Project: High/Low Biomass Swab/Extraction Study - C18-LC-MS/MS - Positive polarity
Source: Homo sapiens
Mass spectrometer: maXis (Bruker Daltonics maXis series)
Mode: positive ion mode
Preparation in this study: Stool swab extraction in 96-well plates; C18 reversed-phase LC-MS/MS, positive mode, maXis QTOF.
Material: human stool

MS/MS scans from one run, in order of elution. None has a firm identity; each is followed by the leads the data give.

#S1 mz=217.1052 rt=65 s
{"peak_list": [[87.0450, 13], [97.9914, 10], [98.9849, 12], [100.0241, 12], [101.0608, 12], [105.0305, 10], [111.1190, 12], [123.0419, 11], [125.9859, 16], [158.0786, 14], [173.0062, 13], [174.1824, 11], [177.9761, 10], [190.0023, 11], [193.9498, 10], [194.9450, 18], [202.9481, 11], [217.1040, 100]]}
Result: No formula scored well. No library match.

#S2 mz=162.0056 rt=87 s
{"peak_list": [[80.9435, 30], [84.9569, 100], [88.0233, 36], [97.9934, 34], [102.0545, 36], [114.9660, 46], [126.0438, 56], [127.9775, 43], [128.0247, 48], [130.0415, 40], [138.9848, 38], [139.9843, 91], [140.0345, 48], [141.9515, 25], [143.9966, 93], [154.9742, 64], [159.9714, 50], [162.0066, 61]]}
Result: No formula scored well. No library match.

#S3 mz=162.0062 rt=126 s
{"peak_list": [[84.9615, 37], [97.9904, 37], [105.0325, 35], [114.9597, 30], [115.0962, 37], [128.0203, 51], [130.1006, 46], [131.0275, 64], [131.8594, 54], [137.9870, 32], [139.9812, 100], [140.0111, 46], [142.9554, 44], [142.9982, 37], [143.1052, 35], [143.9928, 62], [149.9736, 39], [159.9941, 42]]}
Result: Losses from the precursor: CH2O2 + H2O to 97.9904. No formula scored well. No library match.

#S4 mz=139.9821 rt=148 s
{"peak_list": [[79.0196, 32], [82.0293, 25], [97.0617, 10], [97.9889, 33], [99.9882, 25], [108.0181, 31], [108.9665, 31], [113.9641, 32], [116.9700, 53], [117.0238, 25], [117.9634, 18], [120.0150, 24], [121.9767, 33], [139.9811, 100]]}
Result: No formula scored well. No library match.

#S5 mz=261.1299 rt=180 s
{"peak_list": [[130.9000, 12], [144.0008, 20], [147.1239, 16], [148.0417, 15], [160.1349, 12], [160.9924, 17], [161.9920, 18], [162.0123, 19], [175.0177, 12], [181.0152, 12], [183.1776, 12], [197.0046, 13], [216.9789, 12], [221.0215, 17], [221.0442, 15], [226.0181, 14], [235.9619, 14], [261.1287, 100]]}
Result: Small ions: 147.1239 C5H15N4O+. No formula scored well. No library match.

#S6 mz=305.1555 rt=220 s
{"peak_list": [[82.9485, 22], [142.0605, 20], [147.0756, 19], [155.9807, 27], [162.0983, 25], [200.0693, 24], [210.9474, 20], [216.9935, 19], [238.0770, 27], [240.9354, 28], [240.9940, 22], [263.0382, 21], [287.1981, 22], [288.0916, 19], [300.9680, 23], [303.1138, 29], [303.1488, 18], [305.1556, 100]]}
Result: Small ions: 147.0756 C5H11N2O3+. No formula scored well. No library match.

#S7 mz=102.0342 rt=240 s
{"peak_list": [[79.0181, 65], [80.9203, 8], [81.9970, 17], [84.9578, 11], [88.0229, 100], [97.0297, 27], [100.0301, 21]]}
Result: No formula scored well. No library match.

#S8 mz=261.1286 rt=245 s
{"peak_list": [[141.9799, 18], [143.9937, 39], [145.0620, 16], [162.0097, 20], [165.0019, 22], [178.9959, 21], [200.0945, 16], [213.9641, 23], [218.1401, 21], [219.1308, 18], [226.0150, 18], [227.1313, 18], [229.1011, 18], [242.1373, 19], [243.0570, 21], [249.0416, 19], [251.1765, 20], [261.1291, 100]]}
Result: Losses from the precursor: CH4O to 229.1011. No formula scored well. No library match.

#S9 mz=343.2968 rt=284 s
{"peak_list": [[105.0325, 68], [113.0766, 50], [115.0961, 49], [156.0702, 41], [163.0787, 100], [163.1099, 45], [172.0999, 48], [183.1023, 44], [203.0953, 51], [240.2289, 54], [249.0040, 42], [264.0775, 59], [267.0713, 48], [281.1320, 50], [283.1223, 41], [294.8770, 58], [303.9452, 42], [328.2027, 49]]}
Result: Best ion formula, uncertain: C19H39N2O3+. Much of the strong signal is not assigned to this ion.

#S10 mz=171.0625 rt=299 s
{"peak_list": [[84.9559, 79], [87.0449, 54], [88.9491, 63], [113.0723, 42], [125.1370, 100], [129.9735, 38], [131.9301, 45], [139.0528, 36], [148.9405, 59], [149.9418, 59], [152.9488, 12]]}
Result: Small ions: 87.0449 C4H7O2+. No formula scored well. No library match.

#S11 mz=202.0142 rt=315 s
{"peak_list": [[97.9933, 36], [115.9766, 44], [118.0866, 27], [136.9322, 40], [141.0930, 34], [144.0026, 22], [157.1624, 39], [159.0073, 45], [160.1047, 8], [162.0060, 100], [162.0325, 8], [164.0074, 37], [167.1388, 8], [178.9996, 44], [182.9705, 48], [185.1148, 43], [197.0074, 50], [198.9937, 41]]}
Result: Losses from the precursor: HNCO to 159.0073. No formula scored well. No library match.

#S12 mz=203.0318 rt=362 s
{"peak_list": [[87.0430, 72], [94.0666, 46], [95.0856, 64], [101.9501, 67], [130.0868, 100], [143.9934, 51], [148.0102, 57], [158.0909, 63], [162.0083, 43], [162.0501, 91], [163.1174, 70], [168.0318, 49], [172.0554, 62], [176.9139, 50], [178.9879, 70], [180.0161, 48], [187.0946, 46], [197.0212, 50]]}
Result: No formula scored well. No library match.

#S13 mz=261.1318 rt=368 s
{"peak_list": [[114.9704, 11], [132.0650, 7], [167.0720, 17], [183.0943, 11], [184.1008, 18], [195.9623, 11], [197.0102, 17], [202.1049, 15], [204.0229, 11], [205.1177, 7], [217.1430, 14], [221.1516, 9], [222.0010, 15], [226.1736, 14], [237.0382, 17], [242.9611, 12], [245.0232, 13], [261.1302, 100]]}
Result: Losses from the precursor: CO2 to 217.1430. No formula scored well. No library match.

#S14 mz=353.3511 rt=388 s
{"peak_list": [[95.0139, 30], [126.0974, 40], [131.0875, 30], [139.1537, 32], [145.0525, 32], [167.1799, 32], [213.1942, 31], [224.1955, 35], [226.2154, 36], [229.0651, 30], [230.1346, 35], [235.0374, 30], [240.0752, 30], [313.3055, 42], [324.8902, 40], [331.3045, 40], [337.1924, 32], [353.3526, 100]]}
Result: Small ions: 167.1799 C12H23+. No formula scored well. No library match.

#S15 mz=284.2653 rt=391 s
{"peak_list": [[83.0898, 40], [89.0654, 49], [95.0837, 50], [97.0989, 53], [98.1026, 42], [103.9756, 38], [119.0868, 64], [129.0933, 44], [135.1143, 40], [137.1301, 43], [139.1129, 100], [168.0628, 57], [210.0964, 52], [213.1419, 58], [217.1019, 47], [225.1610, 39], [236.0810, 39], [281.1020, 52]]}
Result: No formula scored well. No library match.
